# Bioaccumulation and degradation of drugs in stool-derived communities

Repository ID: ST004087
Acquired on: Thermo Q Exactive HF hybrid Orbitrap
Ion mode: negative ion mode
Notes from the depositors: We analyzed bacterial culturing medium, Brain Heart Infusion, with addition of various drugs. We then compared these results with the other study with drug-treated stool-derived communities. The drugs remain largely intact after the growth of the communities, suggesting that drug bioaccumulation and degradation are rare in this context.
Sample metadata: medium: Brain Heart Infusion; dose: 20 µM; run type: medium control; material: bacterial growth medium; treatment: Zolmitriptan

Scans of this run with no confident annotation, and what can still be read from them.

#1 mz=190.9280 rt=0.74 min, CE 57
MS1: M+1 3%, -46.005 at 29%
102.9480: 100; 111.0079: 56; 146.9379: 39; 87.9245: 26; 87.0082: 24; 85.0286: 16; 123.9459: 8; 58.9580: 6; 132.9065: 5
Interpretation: Likely inorganic or metal-containing ion.

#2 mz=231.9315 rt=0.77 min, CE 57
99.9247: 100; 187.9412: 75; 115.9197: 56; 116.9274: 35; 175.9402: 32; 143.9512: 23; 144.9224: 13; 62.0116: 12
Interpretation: Likely inorganic or metal-containing ion.

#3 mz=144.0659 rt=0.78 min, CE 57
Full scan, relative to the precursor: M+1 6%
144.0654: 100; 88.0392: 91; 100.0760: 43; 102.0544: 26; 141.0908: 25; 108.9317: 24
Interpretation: C6H10NO3-; most likely C6H11NO3 as [M-H]-. No structure assigned.
Structure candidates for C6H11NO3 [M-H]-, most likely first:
4-acetamidobutanoate, CC(=O)NCCCC(=O)O (0.36)
2-acetamidobutanoic acid, CCC(NC(C)=O)C(=O)O (0.11)
3,4-dihydroxy-3,5-dimethylpyrrolidin-2-one, CC1NC(=O)C(C)(O)C1O (0.05)
something else (0.48)
Annotated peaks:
144.0654 = precursor
102.0544 = C4H8NO2- (loss of C2H2O)
100.0760 = C5H10NO- (loss of CO2)
88.0392 = C3H6NO2- (loss of C3H4O)

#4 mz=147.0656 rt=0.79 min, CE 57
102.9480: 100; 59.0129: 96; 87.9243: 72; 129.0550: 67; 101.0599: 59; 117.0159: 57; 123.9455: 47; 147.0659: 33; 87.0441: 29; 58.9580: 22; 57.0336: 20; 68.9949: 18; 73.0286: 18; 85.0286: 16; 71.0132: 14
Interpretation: Ion formula C6H11O4-; adduct and structure open. The spectrum may be mixed.
Annotated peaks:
147.0659 = precursor
129.0550 = C6H9O3- (loss of H2O)
101.0599 = C5H9O2- (loss of CH2O2)
87.0441 = C4H7O2- (loss of C2H4O2)
85.0286 = C4H5O2- (loss of C2H6O2)
73.0286 = C3H5O2- (loss of C3H6O2)
71.0132 = C3H3O2- (loss of C3H8O2)
59.0129 = C2H3O2- (loss of C4H8O2)
57.0336 = C3H5O- (loss of C3H6O3)

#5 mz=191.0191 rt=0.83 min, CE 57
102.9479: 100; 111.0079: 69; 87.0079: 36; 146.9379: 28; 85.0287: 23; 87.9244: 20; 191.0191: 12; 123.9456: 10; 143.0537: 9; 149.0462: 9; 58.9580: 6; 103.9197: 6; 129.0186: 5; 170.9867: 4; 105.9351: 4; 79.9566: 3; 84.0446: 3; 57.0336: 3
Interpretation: Ion formula C6H7O7-; adduct and structure open. A better scan would help confirm this. The spectrum may be mixed.

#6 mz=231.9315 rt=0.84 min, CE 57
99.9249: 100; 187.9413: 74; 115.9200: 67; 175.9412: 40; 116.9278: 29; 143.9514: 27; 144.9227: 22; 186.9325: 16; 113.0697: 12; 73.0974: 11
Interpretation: Likely inorganic or metal-containing ion.

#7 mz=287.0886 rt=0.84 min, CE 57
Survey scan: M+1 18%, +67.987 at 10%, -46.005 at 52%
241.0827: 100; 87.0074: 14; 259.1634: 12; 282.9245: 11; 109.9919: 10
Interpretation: Tentative composition C9H20O8P-.
Annotated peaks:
241.0827 = C8H18O6P- (loss of CH2O2)
87.0074 = C3H3O3-

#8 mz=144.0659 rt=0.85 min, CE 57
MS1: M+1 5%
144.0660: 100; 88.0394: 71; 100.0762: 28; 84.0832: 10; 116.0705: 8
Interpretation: C6H10NO3-; most likely C6H11NO3 as [M-H]-. No structure assigned.
Structure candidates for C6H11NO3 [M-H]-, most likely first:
N-Propionylalanine, CCC(=O)NC(C)C(=O)O (0.14)
3,4-dihydroxy-3,5-dimethylpyrrolidin-2-one, CC1NC(=O)C(C)(O)C1O (0.05)
something else (0.81)
Annotated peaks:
144.0660 = precursor
116.0705 = C5H10NO2- (loss of CO)
100.0762 = C5H10NO- (loss of CO2)
88.0394 = C3H6NO2- (loss of C3H4O)

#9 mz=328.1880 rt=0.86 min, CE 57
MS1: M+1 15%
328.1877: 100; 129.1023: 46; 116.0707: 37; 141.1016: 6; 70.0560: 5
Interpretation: Tentative composition C15H26N3O5-.
Annotated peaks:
328.1877 = precursor
141.1016 = C7H13N2O- (loss of C8H13NO4)
129.1023 = C6H13N2O- (loss of C9H13NO4)
116.0707 = C5H10NO2-

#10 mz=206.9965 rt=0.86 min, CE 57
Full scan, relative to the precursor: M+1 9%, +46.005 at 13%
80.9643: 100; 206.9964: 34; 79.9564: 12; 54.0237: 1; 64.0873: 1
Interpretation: C6H7O6S-; most likely C6H8O6S as [M-H]-. No structure assigned.
Structure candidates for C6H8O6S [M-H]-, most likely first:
2-(2,5-dioxooxolan-3-yl)ethanesulfonic acid, O=C1CC(CCS(=O)(=O)O)C(=O)O1 (0.09)
CC1=CC(=O)OCC1OS(=O)(=O)O (in silico) (0.07)
2,7-dioxooxepane-4-sulfonic acid, O=C1CCC(S(=O)(=O)O)CC(=O)O1 (0.06)
something else (0.78)
Annotated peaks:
206.9964 = precursor
80.9643 = HO3S- (loss of C6H6O3)

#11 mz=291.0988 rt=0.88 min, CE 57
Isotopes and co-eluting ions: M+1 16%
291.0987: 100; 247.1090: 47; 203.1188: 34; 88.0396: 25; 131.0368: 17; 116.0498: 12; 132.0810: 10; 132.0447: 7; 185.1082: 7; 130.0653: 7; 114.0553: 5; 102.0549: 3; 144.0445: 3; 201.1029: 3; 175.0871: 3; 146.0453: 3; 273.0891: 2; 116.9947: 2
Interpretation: Tentative composition C14H15N2O5-.
Annotated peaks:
291.0987 = precursor
273.0891 = C14H13N2O4- (loss of H2O)
247.1090 = C13H15N2O3- (loss of CO2)
203.1188 = C12H15N2O- (loss of C2O4)
201.1029 = C12H13N2O- (loss of C2H2O4)
185.1082 = C12H13N2- (loss of C2H2O5)
175.0871 = C10H11N2O- (loss of C4H4O4)
146.0453 = C5H8NO4- (loss of C9H7NO)
144.0445 = C9H6NO- (loss of C5H9NO4)
132.0810 = C9H10N- (loss of C5H5NO5)
132.0447 = C8H6NO- (loss of C6H9NO4)
130.0653 = C9H8N- (loss of C5H7NO5)
116.9947 = C2HN2O4- (loss of C12H14O)
116.0498 = C8H6N- (loss of C6H9NO5)
114.0553 = C5H8NO2- (loss of C9H7NO3)
102.0549 = C4H8NO2- (loss of C10H7NO3)
88.0396 = C3H6NO2-

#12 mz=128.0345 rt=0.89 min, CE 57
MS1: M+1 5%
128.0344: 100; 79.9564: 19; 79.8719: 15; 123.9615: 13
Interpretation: Tentative composition C5H6NO3-.

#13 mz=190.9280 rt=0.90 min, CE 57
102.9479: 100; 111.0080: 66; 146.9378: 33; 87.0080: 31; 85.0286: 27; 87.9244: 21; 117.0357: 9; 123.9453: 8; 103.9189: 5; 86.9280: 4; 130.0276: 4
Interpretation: Likely inorganic or metal-containing ion. The spectrum may be mixed.

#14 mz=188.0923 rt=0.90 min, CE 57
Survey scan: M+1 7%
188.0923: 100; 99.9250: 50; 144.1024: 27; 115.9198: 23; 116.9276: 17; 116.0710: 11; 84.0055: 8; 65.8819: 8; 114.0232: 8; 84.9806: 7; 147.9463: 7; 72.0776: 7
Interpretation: Tentative composition C8H14NO4-. A better scan would help confirm this.

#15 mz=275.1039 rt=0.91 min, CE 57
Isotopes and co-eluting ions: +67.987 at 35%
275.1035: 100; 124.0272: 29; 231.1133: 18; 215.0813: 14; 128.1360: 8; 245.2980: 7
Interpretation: Tentative composition C14H15N2O4-.
Annotated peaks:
275.1035 = precursor
231.1133 = C13H15N2O2- (loss of CO2)
215.0813 = C12H11N2O2- (loss of C2H4O2)

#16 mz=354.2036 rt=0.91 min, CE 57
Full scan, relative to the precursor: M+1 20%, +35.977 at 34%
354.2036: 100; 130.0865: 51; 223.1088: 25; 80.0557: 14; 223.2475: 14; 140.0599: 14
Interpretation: Tentative composition C17H28N3O5-. A better scan would help confirm this.
Annotated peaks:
354.2036 = precursor
223.1088 = C11H15N2O3- (loss of C6H13NO2)
130.0865 = C6H12NO2-

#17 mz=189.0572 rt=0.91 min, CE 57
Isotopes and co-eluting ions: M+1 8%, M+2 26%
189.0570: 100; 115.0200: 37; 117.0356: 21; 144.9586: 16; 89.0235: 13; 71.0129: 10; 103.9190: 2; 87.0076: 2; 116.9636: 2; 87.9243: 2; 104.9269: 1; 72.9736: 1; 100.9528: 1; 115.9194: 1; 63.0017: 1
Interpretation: No confident formula. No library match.

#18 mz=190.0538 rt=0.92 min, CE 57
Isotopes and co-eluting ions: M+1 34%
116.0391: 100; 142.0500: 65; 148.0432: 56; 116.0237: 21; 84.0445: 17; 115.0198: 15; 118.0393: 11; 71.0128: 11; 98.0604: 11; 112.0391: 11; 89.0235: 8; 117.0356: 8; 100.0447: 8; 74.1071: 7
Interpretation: Mass differences fit C2H2O to 148.0432, CH4S to 142.0500. No confident formula. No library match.

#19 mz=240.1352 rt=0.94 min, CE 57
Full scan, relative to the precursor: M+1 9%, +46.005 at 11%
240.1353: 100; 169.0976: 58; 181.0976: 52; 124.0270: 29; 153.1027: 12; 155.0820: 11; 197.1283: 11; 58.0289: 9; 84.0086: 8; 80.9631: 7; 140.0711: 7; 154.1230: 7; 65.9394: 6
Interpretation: [M-H]- of C11H19N3O3; a weak lead is CC(C)CC1NC(=O)C(CCC(N)=O)NC1=O or something close to it.
Structure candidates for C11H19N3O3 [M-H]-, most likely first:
CC(C)CC1NC(=O)C(CCC(N)=O)NC1=O (0.52)
3-(5-butan-2-yl-3,6-dioxopiperazin-2-yl)propanamide, CCC(C)C1NC(=O)C(CCC(N)=O)NC1=O (in silico) (0.03)
something else (0.45)
Annotated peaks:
240.1353 = precursor
197.1283 = C10H17N2O2- (loss of HNCO)
181.0976 = C9H13N2O2- (loss of C2H5NO)
169.0976 = C8H13N2O2- (loss of C3H5NO)
155.0820 = C7H11N2O2- (loss of C4H7NO)
154.1230 = C9H16NO- (loss of C2H2N2O2)
153.1027 = C8H13N2O- (loss of C3H5NO2)
140.0711 = C7H10NO2- (loss of C4H8N2O)
84.0086 = C3H2NO2- (loss of C8H16N2O)
58.0289 = C2H4NO- (loss of C9H14N2O2)

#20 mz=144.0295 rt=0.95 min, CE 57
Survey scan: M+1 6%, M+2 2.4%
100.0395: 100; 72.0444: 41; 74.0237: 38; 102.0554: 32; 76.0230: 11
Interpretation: C5H6NO4-; most likely C5H7NO4 as [M-H]-. No structure assigned.
Structure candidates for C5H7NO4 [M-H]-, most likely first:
2-(2-oxopropanoylamino)acetic acid, CC(=O)C(=O)NCC(=O)O (0.18)
2-(oxaldehydoylamino)propanoic acid, CC(NC(=O)C=O)C(=O)O (0.04)
something else (0.78)
Annotated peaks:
100.0395 = C4H6NO2- (loss of CO2)
74.0237 = C2H4NO2- (loss of C3H2O2)
72.0444 = C3H6NO- (loss of C2O3)

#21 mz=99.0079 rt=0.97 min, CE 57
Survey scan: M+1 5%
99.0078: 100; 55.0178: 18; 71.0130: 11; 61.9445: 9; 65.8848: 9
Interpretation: C4H3O3-; most likely C4H4O3 as [M-H]-. No structure assigned.
Structure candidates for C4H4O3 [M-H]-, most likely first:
Succinic anhydride, O=C1CCC(=O)O1 (0.14)
something else (0.86)
Annotated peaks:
99.0078 = precursor
71.0130 = C3H3O2- (loss of CO)
55.0178 = C3H3O- (loss of CO2)

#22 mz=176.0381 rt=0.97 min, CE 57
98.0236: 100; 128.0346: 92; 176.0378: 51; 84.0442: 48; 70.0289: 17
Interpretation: Likely N-formyl-l-methionine, CSCCC(NC=O)C(=O)O (C6H11NO3S, [M-H]-).
Structure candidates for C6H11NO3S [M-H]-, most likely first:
N-formyl-l-methionine, CSCCC(NC=O)C(=O)O (0.74)
something else (0.26)
Annotated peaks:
176.0378 = precursor
128.0346 = C5H6NO3- (loss of CH4S)
98.0236 = C4H4NO2- (loss of C2H6OS)
84.0442 = C4H6NO- (loss of C2H4O2S)
70.0289 = C3H4NO- (loss of C3H6O2S)

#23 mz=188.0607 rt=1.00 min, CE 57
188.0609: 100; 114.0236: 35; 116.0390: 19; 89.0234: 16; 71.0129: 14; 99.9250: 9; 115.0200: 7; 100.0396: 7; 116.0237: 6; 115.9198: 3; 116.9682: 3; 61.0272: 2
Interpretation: No confident formula. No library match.

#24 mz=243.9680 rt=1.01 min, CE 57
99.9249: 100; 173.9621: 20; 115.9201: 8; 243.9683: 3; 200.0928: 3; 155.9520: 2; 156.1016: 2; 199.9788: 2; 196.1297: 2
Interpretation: Likely inorganic or metal-containing ion.

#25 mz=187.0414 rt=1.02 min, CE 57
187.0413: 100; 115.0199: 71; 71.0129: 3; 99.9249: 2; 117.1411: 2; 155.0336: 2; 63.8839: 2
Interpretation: Candidate ion formulas, none certain: C8H11O3S-, score 0.25. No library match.
